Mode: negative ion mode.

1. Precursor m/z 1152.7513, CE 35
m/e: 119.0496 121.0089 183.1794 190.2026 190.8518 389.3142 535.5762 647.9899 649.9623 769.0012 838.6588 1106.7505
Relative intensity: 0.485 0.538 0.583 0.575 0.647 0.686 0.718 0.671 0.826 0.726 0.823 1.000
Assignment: The ion is C59H110NO20-. This scan alone may not settle the call. Some main peaks are unassigned, so the spectrum may be mixed. Retention 8.7 min.

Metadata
Sample origin: Homo sapiens
Instrument: Obitrap ID-X Tribrid
Study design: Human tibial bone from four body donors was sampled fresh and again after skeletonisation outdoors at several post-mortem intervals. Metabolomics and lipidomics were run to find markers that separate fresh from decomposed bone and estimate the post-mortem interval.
Run details: material: tibial bone; time: 219 days post-mortem; decomposition stage: Skeletonised; clinical group: deceased body donor; method: HILIC, negative ESI, metabolomics
Project: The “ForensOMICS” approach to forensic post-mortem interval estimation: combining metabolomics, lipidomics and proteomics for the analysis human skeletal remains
